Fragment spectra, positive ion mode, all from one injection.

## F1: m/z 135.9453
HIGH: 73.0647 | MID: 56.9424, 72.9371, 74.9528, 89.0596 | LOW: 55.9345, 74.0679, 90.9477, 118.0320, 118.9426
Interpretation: No confident formula. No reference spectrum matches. Elutes at 353 s.

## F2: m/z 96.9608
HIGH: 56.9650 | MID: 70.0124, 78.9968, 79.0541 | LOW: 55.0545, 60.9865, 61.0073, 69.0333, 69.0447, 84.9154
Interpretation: No confident formula. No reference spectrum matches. Elutes at 352 s.

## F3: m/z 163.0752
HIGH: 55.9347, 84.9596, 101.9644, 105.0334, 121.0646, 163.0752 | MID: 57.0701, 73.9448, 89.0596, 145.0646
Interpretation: C10H11O2+; most likely C10H10O2 as [M+H]+. No structure assigned. Elutes at 344 s.

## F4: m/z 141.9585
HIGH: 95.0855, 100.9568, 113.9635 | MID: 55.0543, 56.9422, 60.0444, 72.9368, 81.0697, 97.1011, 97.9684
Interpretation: Probably not a sample metabolite as such: iron adduct ion, FeC3H4NO2+. Elutes at 352 s.

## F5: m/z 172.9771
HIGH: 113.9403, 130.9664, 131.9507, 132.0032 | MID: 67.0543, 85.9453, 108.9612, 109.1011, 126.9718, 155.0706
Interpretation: Probably not a sample metabolite as such: iron adduct ion, FeC4H7NO3+. Elutes at 343 s.

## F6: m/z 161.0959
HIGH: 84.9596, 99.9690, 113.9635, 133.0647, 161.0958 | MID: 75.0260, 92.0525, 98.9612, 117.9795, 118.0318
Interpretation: Tentative composition C11H13O+. The call may need more than this one scan. Some main peaks are unassigned, so the spectrum may be mixed. Elutes at 345 s.

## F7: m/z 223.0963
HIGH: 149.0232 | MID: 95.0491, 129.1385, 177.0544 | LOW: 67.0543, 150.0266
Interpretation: Likely Diethyl phthalate, CCOC(=O)c1ccccc1C(=O)OCC (C12H14O4, [M+H]+). Likely class: Benzene and substituted derivatives. Elutes at 345 s.
Chance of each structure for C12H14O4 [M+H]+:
- Diethyl phthalate, CCOC(=O)c1ccccc1C(=O)OCC 0.78
- something else 0.22
Annotated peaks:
- 177.0544 C10H9O3+
- 149.0232 C8H5O3+
- 95.0491 C6H7O+
- 67.0543 C5H7+

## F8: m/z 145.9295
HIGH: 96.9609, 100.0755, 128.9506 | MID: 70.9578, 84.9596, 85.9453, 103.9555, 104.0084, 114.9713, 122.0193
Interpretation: Probably not a sample metabolite as such: iron adduct ion, FeC2H2O4+. Elutes at 343 s.

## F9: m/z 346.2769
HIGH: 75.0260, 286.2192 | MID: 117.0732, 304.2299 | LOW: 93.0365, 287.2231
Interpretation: Mass differences fit C3H6 to 304.2299. Candidate ion formulas, none certain: C19H40NO2S+, score 0.49. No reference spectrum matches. Elutes at 346 s.

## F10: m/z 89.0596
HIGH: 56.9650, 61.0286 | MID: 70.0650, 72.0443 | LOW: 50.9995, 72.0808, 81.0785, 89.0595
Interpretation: Mass differences fit C2H4 to 61.0286. Low-mass fragments fit 61.0286 C2H5O2+. No confident formula. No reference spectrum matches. Elutes at 347 s.

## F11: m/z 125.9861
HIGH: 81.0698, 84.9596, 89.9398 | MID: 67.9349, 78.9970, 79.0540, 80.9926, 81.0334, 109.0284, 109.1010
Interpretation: No confident formula. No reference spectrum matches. Elutes at 351 s.

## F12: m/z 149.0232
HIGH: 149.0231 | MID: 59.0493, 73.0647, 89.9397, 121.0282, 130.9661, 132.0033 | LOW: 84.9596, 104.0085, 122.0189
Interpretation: Tentative composition C8H5O3+. Possibly formed in the source. Elutes at 346 s.

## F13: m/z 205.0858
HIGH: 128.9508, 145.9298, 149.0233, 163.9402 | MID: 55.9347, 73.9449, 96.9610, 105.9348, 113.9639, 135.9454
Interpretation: Tentative composition C12H13O3+. Some main peaks are unassigned, so the spectrum may be mixed. Elutes at 343 s.

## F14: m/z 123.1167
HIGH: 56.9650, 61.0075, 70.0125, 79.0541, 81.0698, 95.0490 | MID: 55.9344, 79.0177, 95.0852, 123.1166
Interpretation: Tentative composition C9H15+. Possibly formed in the source. Elutes at 344 s.

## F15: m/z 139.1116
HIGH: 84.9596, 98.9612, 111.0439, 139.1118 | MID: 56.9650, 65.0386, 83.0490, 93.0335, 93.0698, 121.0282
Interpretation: Composition C9H15O+; not identified further. Some main peaks are unassigned, so the spectrum may be mixed. Elutes at 350 s.

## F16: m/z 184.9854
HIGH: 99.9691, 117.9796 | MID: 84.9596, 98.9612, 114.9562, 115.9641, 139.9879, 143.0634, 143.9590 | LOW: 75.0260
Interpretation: Reads as inorganic or metal-containing ion. Elutes at 348 s.

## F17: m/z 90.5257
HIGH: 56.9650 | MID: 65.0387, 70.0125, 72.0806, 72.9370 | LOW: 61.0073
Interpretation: No confident formula. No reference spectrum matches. Elutes at 348 s.

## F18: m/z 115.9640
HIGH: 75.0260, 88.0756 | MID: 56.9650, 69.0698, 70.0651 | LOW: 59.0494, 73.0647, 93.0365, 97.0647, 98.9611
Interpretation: No confident formula. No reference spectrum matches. Elutes at 350 s.

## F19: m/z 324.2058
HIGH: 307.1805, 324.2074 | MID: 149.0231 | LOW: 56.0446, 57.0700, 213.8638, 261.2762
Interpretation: Candidate ion formulas, none certain: C20H26N3O+, score 0.76. Top candidate: [M+H]+ of C20H25N3O. If C20H26N3O+: fragments: 307.1805 C20H23N2O+, 57.0700 C4H9+. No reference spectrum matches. Elutes at 348 s.

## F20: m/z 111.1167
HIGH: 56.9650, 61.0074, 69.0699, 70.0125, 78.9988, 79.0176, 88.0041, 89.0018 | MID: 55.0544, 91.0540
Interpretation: Tentative composition C8H15+. Possibly formed in the source. Some main peaks are unassigned, so the spectrum may be mixed. Elutes at 345 s.

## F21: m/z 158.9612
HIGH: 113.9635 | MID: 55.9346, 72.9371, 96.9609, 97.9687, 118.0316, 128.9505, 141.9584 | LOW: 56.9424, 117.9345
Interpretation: Reads as inorganic or metal-containing ion. Elutes at 353 s.

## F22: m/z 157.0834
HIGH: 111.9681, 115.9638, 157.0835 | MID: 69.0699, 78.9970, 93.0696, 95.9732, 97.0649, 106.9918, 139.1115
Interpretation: Tentative composition C6H14NaO3+. Another ion of the same compound would help confirm this. Some main peaks are unassigned, so the spectrum may be mixed. Elutes at 353 s.

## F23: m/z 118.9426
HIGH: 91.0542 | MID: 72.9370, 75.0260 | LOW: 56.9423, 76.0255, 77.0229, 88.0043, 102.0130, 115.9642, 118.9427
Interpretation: Mass differences fit CH2O2 to 72.9370. No confident formula. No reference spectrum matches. Elutes at 344 s.

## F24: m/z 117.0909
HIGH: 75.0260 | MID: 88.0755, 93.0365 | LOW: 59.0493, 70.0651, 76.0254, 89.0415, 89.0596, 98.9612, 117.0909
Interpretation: Composition C6H13O2+; not identified further. Possibly formed in the source. Some main peaks are unassigned, so the spectrum may be mixed. Elutes at 353 s.

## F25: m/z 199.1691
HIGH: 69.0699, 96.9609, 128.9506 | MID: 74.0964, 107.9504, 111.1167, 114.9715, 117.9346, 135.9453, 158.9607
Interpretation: Tentative composition C12H23O2+. Some main peaks are unassigned, so the spectrum may be mixed. Elutes at 343 s.

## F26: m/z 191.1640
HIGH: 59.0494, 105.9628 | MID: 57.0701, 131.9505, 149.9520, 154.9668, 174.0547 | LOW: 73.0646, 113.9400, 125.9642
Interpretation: C10H23O3+; most likely C10H22O3 as [M+H]+. No structure assigned. Likely class: Organooxygen compounds. Elutes at 343 s.
Chance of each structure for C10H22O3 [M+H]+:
- 1-(1-butoxypropan-2-yloxy)propan-2-ol, CCCCOCC(C)OCC(C)O 0.18
- 2-(2-butoxypropoxy)propan-1-ol, CCCCOC(C)COC(C)CO 0.05
- something else 0.77
Annotated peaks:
- 73.0646 C4H9O+
- 59.0494 C3H7O+
- 57.0701 C4H9+

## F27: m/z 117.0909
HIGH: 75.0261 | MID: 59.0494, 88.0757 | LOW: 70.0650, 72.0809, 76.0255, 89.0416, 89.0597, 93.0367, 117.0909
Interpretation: Low-mass fragments fit 89.0597 C4H9O2+, 88.0757 C4H10NO+, 72.0809 C4H10N+, 59.0494 C3H7O+. No confident formula. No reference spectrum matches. Elutes at 342 s.

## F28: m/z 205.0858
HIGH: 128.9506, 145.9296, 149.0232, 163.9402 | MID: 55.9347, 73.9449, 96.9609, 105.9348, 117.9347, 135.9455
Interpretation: Tentative composition C12H13O3+. Some main peaks are unassigned, so the spectrum may be mixed. Elutes at 353 s.

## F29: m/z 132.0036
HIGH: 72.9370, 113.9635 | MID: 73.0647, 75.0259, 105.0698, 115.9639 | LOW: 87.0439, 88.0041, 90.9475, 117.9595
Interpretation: No confident formula. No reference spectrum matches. Elutes at 346 s.

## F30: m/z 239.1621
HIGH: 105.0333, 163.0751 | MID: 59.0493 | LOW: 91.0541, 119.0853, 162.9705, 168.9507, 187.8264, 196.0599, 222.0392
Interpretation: Low-mass fragments fit 91.0541 C7H7+, 59.0493 C3H7O+. No confident formula. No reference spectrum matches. Elutes at 343 s.

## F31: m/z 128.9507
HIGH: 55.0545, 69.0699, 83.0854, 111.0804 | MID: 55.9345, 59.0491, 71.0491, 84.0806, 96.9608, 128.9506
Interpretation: No confident formula. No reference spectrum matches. Elutes at 342 s.

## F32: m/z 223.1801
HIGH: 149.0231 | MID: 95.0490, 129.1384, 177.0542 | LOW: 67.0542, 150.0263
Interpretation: Tentative composition C13H23N2O+. The call may need more than this one scan. Some main peaks are unassigned, so the spectrum may be mixed. Elutes at 349 s.

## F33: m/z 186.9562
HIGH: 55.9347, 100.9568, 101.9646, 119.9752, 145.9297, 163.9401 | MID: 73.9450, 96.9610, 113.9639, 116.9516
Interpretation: Reads as inorganic or metal-containing ion. Elutes at 351 s.

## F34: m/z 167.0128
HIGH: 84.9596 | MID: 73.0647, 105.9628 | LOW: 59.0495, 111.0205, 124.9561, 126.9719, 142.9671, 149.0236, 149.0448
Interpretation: Low-mass fragments fit 59.0495 C3H7O+. No confident formula. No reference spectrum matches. Elutes at 346 s.

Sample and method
Organisms in the study include: Aspergillaceae sp., Meruliaceae sp.
Mass spectrometer: Q Exactive Plus
Preparation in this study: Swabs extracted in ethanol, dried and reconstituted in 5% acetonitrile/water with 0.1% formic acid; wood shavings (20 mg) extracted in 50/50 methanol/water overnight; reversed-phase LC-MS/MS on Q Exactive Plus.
Method: reverse phase LC-MS/MS, Q Exactive Plus
Material: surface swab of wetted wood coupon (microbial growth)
Extract: ethanol swab extract
Project: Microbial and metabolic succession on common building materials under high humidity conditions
Tags: metabolomics, built environment, wood
